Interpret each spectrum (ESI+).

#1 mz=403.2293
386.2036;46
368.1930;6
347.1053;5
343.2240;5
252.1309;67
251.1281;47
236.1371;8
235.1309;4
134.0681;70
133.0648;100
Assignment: Precursor loses NH3 to 386.2036. Tentative formulas, best first: C19H32N4NaO4+, score 0.11. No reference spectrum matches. It comes off at 1.0 min.

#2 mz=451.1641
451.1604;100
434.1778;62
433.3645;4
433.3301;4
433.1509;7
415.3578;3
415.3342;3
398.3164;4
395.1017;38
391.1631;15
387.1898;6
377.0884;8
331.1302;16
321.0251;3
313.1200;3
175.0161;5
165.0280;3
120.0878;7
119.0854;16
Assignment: Precursor loses C4H8 to 395.1017. Low-mass fragments fit 119.0854 C9H11+. No formula scored well. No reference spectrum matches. It comes off at 1.0 min.

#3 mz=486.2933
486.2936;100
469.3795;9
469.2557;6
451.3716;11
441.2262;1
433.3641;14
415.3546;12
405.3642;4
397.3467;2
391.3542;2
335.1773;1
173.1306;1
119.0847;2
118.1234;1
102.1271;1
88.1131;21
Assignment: Low-mass fragments fit 102.1271 C6H16N+, 88.1131 C5H14N+. No formula scored well. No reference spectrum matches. It comes off at 1.0 min.

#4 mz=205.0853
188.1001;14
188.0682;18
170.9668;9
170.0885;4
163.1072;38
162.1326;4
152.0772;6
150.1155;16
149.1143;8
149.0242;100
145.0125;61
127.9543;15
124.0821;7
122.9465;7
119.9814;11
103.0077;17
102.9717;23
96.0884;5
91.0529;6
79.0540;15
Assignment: Precursor loses C4H8 to 149.0242. Low-mass fragments fit 79.0540 C6H7+. No formula scored well. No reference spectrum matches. It comes off at 1.0 min.

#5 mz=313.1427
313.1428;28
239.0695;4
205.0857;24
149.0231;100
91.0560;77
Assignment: [M+H]+ of C19H20O4; probably Benzyl butyl phthalate, CCCCOC(=O)c1ccccc1C(=O)OCc1ccccc1 or a near isomer. Likely class: Benzene and substituted derivatives. It comes off at 1.0 min.
Peaks:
  m/z 149.0231 C8H5O3+ loss of C11H16O
  m/z 205.0857 C12H13O3+ loss of C7H8O
  m/z 239.0695 C15H11O3+ loss of C4H10O
  m/z 313.1428 C19H21O4+ (precursor)
Chance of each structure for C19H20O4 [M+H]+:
  Benzyl butyl phthalate, CCCCOC(=O)c1ccccc1C(=O)OCc1ccccc1 0.45
  other 0.55

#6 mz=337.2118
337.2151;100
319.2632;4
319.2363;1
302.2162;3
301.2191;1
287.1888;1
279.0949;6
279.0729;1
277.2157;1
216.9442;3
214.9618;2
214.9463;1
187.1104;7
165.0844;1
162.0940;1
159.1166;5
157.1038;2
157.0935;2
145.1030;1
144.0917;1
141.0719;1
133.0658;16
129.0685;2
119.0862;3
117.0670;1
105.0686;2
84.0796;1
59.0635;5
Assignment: Ion formula probably C18H34KO3+. Another ion of the same compound would help confirm this. It comes off at 1.0 min.

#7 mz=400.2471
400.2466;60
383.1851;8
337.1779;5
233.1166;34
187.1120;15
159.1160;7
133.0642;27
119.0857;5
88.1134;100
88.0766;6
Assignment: Tentative formulas, best first: C24H34NO4+, score 0.81. The first would be C24H33NO4 as [M+H]+. If C24H34NO4+: main product ions: 337.1779 C22H25O3+, 233.1166 C14H17O3+, 187.1120 C13H15O+, 159.1160 C12H15+, 133.0642 C9H9O+, 119.0857 C9H11+, 88.1134 C5H14N+, 88.0766 C4H10NO+. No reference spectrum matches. It comes off at 1.0 min.

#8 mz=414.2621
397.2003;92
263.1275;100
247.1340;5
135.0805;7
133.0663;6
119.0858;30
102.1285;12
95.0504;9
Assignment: Low-mass fragments fit 119.0858 C9H11+, 102.1285 C6H16N+, 95.0504 C6H7O+. No formula scored well. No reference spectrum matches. It comes off at 1.0 min.

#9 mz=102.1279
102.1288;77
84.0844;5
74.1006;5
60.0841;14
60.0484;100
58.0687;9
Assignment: Ion formula probably C6H16N+. It comes off at 1.0 min.

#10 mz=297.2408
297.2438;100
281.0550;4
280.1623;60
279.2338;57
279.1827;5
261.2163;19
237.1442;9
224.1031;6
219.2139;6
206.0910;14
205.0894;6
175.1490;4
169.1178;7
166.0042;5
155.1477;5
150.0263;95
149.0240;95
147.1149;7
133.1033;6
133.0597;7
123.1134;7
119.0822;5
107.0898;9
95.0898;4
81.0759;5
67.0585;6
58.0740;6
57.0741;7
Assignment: Composition C18H33O3+; not identified further. This scan alone may not settle the call. It comes off at 1.0 min.

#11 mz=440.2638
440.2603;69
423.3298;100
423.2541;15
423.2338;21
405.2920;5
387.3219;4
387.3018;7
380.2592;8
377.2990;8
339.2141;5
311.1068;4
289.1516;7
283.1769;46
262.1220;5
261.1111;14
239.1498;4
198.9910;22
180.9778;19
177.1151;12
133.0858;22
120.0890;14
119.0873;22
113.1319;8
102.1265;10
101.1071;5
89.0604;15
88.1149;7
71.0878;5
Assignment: Composition C20H42NO7S+; not identified further. This scan alone may not settle the call. It comes off at 1.0 min.

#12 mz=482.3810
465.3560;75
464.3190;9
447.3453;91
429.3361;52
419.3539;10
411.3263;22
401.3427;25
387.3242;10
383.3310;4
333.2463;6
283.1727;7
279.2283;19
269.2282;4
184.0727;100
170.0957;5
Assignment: Precursor loses NH3 to 465.3560, H2O + NH3 to 447.3453. No formula scored well. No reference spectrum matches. It comes off at 1.0 min.

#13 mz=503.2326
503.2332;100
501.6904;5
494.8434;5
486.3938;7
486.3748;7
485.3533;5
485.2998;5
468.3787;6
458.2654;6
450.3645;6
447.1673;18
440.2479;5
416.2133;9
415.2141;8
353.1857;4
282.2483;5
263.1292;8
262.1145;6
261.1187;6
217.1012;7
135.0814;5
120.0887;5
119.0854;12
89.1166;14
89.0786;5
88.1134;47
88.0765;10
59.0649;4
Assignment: Low-mass fragments fit 135.0814 C9H11O+, 119.0854 C9H11+, 88.0765 C4H10NO+. No formula scored well. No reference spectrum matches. It comes off at 1.1 min.

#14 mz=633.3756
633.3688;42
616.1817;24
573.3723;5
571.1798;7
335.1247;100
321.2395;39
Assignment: Ion C37H54NaO7+, likely [M+Na]+ of C37H54O7; structure open. Likely class: Prenol lipids. It comes off at 1.1 min.
Peaks:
  m/z 321.2395 C18H34NaO3+
  m/z 335.1247 C19H20NaO4+

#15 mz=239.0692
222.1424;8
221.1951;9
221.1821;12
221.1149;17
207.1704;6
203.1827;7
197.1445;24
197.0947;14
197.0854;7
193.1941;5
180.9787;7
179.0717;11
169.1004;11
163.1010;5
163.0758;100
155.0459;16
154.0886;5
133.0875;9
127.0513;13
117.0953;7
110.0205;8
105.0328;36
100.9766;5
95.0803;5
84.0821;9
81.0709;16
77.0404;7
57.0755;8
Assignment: Ion formula probably C15H11O3+. It comes off at 1.1 min.

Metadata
Run type: pooled QC
Study: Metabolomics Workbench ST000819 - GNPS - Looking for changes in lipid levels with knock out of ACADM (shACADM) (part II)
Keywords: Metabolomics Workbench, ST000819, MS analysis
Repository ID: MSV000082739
